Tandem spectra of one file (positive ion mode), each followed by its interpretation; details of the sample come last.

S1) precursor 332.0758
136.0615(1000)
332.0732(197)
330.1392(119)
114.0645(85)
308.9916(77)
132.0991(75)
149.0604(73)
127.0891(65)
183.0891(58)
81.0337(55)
[M+H]+ of C10H14N5O6P; a weak lead is Deoxyadenosine monophosphate, Nc1ncnc2c1ncn2C1CC(O)C(COP(=O)(O)O)O1 or something close to it. Confidence 0.56. RT = 31 s.
Ranked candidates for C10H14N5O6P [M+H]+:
- Deoxyadenosine monophosphate, Nc1ncnc2c1ncn2C1CC(O)C(COP(=O)(O)O)O1 0.35
- Nc1ncnc2c1ncn2C1CC(OP(=O)(O)O)C(CO)O1 0.06
- not listed 0.59
Fragment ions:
- 332.0732 C10H15N5O6P+ (precursor)
- 81.0337 C5H5O+

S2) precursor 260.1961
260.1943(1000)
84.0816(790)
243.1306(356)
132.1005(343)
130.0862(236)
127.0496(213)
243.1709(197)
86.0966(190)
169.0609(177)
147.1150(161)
Mass differences fit NH3 to 243.1709. By mass alone: 130.0862 C6H12NO2+, 86.0966 C5H12N+. Commonly read as 86.0966 (leucine or isoleucine immonium), though other structures fit. RT = 33 s

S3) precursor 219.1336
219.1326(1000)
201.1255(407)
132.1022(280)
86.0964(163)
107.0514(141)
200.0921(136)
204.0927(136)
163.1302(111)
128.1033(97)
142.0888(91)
Tentative composition C9H19N2O4+. RT = 30 s

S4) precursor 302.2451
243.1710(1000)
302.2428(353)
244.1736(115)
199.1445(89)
Tentative composition C15H32N3O3+. Confidence 0.64. RT = 17 s.
Fragment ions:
- 302.2428 C15H32N3O3+ (precursor)
- 243.1710 C12H23N2O3+ loss of C3H9N
- 199.1445 C10H19N2O2+ loss of C5H13NO

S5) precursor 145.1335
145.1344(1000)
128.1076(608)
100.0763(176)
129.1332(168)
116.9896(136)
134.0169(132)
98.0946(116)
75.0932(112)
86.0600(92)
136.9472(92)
Likely formula C7H16N2O ([M+H]+, ion C7H17N2O+). RT = 28 s

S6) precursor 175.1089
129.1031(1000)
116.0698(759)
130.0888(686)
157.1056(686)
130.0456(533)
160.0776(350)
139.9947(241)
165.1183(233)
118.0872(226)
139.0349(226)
Mass differences fit CH3NO to 130.0888, CH2O2 to 129.1031. RT = 36 s

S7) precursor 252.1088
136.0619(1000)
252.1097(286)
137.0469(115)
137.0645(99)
[M+H]+ of C10H13N5O3; best candidate, uncertain: Deoxyadenosine, Nc1ncnc2c1ncn2C1CC(O)C(CO)O1. Confidence 0.60. RT = 22 s.
Ranked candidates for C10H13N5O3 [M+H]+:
- Deoxyadenosine, Nc1ncnc2c1ncn2C1CC(O)C(CO)O1 0.60
- 5'-deoxyadenosine, CC1OC(n2cnc3c(N)ncnc32)C(O)C1O 0.04
- cordycepin, Nc1ncnc2c1ncn2C1OC(CO)CC1O 0.04
- not listed 0.32
Fragment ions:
- 252.1097 C10H14N5O3+ (precursor)
- 137.0469 C7H7NO2+•
- 136.0619 C5H6N5+ loss of C5H8O3

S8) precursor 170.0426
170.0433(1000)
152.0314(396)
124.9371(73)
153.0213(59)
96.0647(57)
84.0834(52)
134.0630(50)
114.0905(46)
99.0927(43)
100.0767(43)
Likely glutamic acid, NC(CCC(=O)O)C(=O)O (C5H9NO4, [M+Na]+). RT = 17 s

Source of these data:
Species: Mus musculus
Mass spectrometer: Bruker impact HD (Q-TOF)
Preparation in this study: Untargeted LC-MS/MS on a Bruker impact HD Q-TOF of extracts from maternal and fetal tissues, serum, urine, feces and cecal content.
Time: embryonic day 17.5
Material: cecum
Study: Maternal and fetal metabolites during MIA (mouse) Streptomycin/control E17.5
